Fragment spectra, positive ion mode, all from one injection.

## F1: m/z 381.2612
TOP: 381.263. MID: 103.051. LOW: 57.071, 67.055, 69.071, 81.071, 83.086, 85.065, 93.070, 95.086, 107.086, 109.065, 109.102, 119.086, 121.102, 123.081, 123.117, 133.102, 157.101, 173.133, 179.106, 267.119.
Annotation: Composition C20H38NaO5+; not identified further. This ion alone may not settle the call. Eluted at 10.2 min.
Peak assignments: 57.071 C4H9+ | 67.055 C5H7+ | 69.071 C5H9+ | 81.071 C6H9+ | 83.086 C6H11+ | 85.065 C5H9O+ | 93.070 C7H9+ | 95.086 C7H11+ | 107.086 C8H11+ | 109.065 C7H9O+ | 109.102 C8H13+ | 119.086 C9H11+ | 121.102 C9H13+ | 123.081 C8H11O+ | 123.117 C9H15+ | 133.102 C10H13+ | 157.101 C12H13+ | 173.133 C13H17+ | 179.106 C11H15O2+ | 381.263 precursor

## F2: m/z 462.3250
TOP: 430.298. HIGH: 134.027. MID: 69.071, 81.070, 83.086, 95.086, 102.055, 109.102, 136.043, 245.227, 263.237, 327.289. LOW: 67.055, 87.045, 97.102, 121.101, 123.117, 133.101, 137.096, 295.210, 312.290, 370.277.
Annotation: Likely formula C24H47NO5S ([M+H]+, ion C24H48NO5S+). Eluted at 10.3 min.
Peak assignments: 67.055 C5H7+ | 69.071 C5H9+ | 81.070 C6H9+ | 83.086 C6H11+ | 87.045 C4H7O2+ | 95.086 C7H11+ | 97.102 C7H13+ | 102.055 C4H8NO2+ | 109.102 C8H13+ | 121.101 C9H13+ | 123.117 C9H15+ | 133.101 C10H13+ | 134.027 C4H8NO2S+ | 136.043 C4H10NO2S+ | 137.096 C9H13O+ | 245.227 C18H29+ | 263.237 C18H31O+ | 312.290 C19H38NO2+ | 327.289 C20H39O3+

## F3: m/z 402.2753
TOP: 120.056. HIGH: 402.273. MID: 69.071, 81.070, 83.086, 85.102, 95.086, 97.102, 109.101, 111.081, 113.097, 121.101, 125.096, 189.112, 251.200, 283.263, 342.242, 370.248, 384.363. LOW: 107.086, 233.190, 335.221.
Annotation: Likely formula C23H35N3O3 ([M+H]+, ion C23H36N3O3+). Eluted at 10.7 min.
Peak assignments: 69.071 C5H9+ | 81.070 C6H9+ | 83.086 C6H11+ | 85.102 C6H13+ | 95.086 C7H11+ | 97.102 C7H13+ | 107.086 C8H11+ | 109.101 C8H13+ | 111.081 C7H11O+ | 113.097 C7H13O+ | 120.056 C6H6N3+ | 121.101 C9H13+ | 125.096 C8H13O+ | 233.190 C16H25O+ | 251.200 C14H25N3O+• | 402.273 precursor

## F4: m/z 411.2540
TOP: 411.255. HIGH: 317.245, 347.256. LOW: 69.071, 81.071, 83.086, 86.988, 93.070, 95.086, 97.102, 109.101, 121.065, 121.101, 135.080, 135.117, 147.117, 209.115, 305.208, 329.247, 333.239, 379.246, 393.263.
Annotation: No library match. No formula scored well. Low-mass fragments fit 135.117 C10H15+, 121.101 C9H13+, 109.101 C8H13+, 97.102 C7H13+, 95.086 C7H11+, 93.070 C7H9+, 81.071 C6H9+. Eluted at 10.8 min.

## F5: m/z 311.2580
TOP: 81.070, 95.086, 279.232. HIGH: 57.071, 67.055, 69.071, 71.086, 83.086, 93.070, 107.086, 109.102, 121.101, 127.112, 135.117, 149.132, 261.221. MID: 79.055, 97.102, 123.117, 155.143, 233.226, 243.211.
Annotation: Probably FA 18:2;O methyl ester, C19H34O3, as [M+H]+. Eluted at 10.9 min.
Peak assignments: 57.071 C4H9+ | 67.055 C5H7+ | 69.071 C5H9+ | 71.086 C5H11+ | 79.055 C6H7+ | 81.070 C6H9+ | 83.086 C6H11+ | 93.070 C7H9+ | 95.086 C7H11+ | 97.102 C7H13+ | 107.086 C8H11+ | 109.102 C8H13+ | 121.101 C9H13+ | 123.117 C9H15+ | 127.112 C8H15O+ | 135.117 C10H15+ | 149.132 C11H17+ | 155.143 C10H19O+ | 233.226 C17H29+ (C2H6O3 lost) | 243.211 C18H27+ (CH8O3 lost) | 261.221 C18H29O+ (CH6O2 lost)

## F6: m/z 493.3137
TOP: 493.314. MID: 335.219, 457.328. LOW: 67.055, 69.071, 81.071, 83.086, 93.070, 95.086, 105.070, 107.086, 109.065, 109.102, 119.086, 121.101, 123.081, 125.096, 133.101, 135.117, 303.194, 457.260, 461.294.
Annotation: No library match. No formula scored well. Low-mass fragments fit 135.117 C10H15+, 133.101 C10H13+, 125.096 C8H13O+, 123.081 C8H11O+, 121.101 C9H13+, 119.086 C9H11+, 109.102 C8H13+, 109.065 C7H9O+, 107.086 C8H11+, 105.070 C8H9+, 95.086 C7H11+, 93.070 C7H9+, 67.055 C5H7+. Eluted at 11.0 min.

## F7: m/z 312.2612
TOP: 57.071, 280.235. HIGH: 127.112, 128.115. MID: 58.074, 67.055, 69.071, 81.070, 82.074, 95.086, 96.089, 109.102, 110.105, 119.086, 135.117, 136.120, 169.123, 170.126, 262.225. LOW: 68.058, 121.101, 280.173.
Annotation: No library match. No formula scored well. Precursor loses CH4O to 280.235. Low-mass fragments fit 109.102 C8H13+, 95.086 C7H11+, 81.070 C6H9+, 69.071 C5H9+, 67.055 C5H7+. Eluted at 11.3 min.

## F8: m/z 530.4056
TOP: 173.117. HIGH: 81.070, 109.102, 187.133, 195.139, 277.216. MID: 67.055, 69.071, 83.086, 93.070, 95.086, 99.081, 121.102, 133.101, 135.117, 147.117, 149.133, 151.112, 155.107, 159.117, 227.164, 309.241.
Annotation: Likely formula C29H52O7 ([M+NH4]+, ion C29H56NO7+). Eluted at 11.6 min.
Peak assignments: 67.055 C5H7+ | 69.071 C5H9+ | 81.070 C6H9+ | 83.086 C6H11+ | 93.070 C7H9+ | 95.086 C7H11+ | 99.081 C6H11O+ | 109.102 C8H13+ | 121.102 C9H13+ | 133.101 C10H13+ | 135.117 C10H15+ | 147.117 C11H15+ | 149.133 C11H17+ | 151.112 C10H15O+ | 155.107 C9H15O2+ | 159.117 C12H15+ | 173.117 C9H17O3+ | 187.133 C10H19O3+ | 195.139 C12H19O2+ | 277.216 C18H29O2+

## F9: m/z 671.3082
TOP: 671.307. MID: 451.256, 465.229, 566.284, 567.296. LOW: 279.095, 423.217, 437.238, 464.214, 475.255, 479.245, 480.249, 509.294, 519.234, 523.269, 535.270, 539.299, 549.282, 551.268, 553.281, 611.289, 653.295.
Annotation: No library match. No formula scored well. Precursor loses C2H4O2 to 611.289. Eluted at 11.7 min.

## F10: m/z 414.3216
TOP: 144.066, 176.092. HIGH: 84.045, 116.071, 158.081. MID: 98.061. LOW: 57.071, 69.071, 71.086, 81.071, 83.086, 85.102, 87.045, 95.086, 97.102, 109.102, 123.117, 159.065, 177.128, 207.102, 332.265.
Annotation: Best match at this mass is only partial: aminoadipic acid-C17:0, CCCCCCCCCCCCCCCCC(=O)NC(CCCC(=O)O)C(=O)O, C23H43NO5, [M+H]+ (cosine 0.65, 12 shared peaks). Candidate ion formulas, none certain: C23H44NO5+ (96% of fragment height). Top candidate: [M+H]+ of C23H43NO5. If C23H44NO5+: fragments: 207.102 C12H15O3+, 177.128 C12H17O+, 176.092 C7H14NO4+, 159.065 C7H11O4+, 158.081 C7H12NO3+, 144.066 C6H10NO3+, 123.117 C9H15+, 116.071 C5H10NO2+, 109.102 C8H13+, 98.061 C5H8NO+, 97.102 C7H13+, 95.086 C7H11+, 87.045 C4H7O2+, 84.045 C4H6NO+, 83.086 C6H11+, 81.071 C6H9+, 71.086 C5H11+, 69.071 C5H9+, 57.071 C4H9+. Eluted at 11.7 min.

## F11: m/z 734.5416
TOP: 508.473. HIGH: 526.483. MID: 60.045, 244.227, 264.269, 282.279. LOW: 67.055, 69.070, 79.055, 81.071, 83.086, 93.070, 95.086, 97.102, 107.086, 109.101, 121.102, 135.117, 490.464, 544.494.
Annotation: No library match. Candidate ion formulas, none certain: C39H76NO11+ (91% of fragment height). Top candidate: [M+H]+ of C39H75NO11. If C39H76NO11+: main product ions: 544.494 C32H66NO5+, 526.483 C32H64NO4+, 508.473 C32H62NO3+, 490.464 C32H60NO2+, 282.279 C18H36NO+, 264.269 C18H34N+, 244.227 C14H30NO2+, 135.117 C10H15+, 121.102 C9H13+, 109.101 C8H13+, 107.086 C8H11+, 97.102 C7H13+, 95.086 C7H11+, 93.070 C7H9+, 83.086 C6H11+, 81.071 C6H9+, 79.055 C6H7+, 69.070 C5H9+, 67.055 C5H7+, 60.045 C2H6NO+. Eluted at 11.8 min.

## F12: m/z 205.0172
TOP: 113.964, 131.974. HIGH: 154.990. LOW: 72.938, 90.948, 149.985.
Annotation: Likely inorganic or metal-containing ion. Eluted at 12.0 min.

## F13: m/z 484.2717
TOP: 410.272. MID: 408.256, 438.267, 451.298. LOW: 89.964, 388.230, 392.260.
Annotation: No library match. No formula scored well. Precursor loses CH2O2 to 438.267, C2H2O3 to 410.272. Eluted at 12.0 min.

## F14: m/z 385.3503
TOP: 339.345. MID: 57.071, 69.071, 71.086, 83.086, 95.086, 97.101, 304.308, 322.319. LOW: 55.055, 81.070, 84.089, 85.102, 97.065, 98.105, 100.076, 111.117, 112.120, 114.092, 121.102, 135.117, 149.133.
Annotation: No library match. No formula scored well. Precursor loses CH2O2 to 339.345. Low-mass fragments fit 149.133 C11H17+, 135.117 C10H15+, 121.102 C9H13+, 114.092 C6H12NO+, 111.117 C8H15+, 100.076 C5H10NO+, 97.101 C7H13+, 97.065 C6H9O+, 95.086 C7H11+, 85.102 C6H13+, 83.086 C6H11+, 81.070 C6H9+, 71.086 C5H11+, 69.071 C5H9+. Eluted at 12.0 min.

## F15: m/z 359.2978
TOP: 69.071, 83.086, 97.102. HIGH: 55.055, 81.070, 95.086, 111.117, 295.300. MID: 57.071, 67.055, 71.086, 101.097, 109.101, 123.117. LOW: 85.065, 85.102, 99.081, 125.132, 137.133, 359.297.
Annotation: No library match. Candidate ion formulas, none certain: C21H43O2S+ (89% of fragment height). Low-mass fragments fit 137.133 C10H17+, 125.132 C9H17+, 123.117 C9H15+, 111.117 C8H15+, 109.101 C8H13+, 101.097 C6H13O+, 99.081 C6H11O+, 97.102 C7H13+, 95.086 C7H11+, 85.065 C5H9O+, 83.086 C6H11+, 81.070 C6H9+, 71.086 C5H11+, 69.071 C5H9+, 67.055 C5H7+. Eluted at 12.1 min.

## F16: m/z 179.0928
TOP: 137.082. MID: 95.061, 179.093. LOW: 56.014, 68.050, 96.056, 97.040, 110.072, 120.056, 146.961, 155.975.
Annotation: Likely formula C8H10N4O ([M+H]+, ion C8H11N4O+). Eluted at 12.1 min.
Peak assignments: 56.014 C2H2NO+ | 95.061 C5H7N2+ (C3H4N2O lost) | 97.040 C4H5N2O+ (C4H6N2 lost) | 120.056 C6H6N3+ (C2H5NO lost) | 137.082 C6H9N4+ (C2H2O lost) | 179.093 precursor

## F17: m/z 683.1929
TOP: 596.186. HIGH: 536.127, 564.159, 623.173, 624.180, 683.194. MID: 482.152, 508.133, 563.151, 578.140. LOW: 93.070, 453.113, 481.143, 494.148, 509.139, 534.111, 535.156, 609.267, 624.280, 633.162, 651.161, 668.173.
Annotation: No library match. Candidate ion formulas, none certain: C29H35N2O17+ (89% of fragment height). If C29H35N2O17+: peaks explained: 623.173 C27H31N2O15+, 564.159 C22H30NO16+, 563.151 C25H27N2O13+, 536.127 C20H26NO16+, 534.111 C20H24NO16+, 482.152 C18H28NO14+, 93.070 C7H9+. Precursor loses C2H4O2 to 623.173. Eluted at 12.1 min.

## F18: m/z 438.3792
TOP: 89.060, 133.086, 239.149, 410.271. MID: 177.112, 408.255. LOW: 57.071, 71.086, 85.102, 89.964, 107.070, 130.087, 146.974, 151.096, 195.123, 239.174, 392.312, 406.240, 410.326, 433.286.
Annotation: Likely formula C23H48O6 ([M+NH4]+, ion C23H52NO6+). Class: Organooxygen compounds. Eluted at 13.1 min.
Candidates for C23H48O6 [M+NH4]+, with the chance of each: 0.20 2-[2-[2-[2-(2-tridecoxyethoxy)ethoxy]ethoxy]ethoxy]ethanol, CCCCCCCCCCCCCOCCOCCOCCOCCOCCO | 0.11 CCCCCCCCCCCC(C)OCCOCCOCCOCCOCCO (in silico) | 0.69 other
Peak assignments: 71.086 C5H11+ | 107.070 C4H11O3+ | 151.096 C6H15O4+ | 195.123 C8H19O5+ | 239.149 C10H23O6+

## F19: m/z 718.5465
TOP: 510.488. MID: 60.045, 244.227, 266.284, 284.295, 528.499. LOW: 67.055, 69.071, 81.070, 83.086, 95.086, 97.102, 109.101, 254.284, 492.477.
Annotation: Likely formula C39H75NO10 ([M+H]+, ion C39H76NO10+). Class: Sphingolipids. Eluted at 13.5 min.
Candidates for C39H75NO10 [M+H]+, with the chance of each: 0.16 CCCCCCCCCCCCCCCC(O)C(COC1OC(C(=O)OC)C(O)C(O)C1O)NC(=O)C(O)CCCCCCCCCCCC | 0.84 other
Peak assignments: 60.045 C2H6NO+ | 67.055 C5H7+ | 81.070 C6H9+ | 83.086 C6H11+ | 95.086 C7H11+ | 97.102 C7H13+ | 244.227 C14H30NO2+ | 254.284 C17H36N+ | 266.284 C18H36N+ | 284.295 C18H38NO+ | 492.477 C32H62NO2+ | 510.488 C32H64NO3+ | 528.499 C32H66NO4+

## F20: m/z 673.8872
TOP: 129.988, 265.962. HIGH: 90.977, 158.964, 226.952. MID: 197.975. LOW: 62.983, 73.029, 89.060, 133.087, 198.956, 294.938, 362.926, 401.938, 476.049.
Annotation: Likely inorganic or metal-containing ion. Eluted at 16.6 min.

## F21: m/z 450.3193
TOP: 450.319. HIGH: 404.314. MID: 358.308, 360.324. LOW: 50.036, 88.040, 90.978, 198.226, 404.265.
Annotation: Tentative composition C24H45NNaO5+. Eluted at 16.8 min.
Peak assignments: 88.040 C3H6NO2+ | 358.308 C22H41NNaO+ (C2H4O4 lost) | 404.314 C23H43NNaO3+ (CH2O2 lost) | 450.319 precursor

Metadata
Source given for the study: dissolved organic matter
Acquired on: Q Exactive Plus
Preparation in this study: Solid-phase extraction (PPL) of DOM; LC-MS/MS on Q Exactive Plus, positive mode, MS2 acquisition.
Material: dissolved organic matter, PPL extract
Title: NIOZ data for DOM interlaboratory study
MassIVE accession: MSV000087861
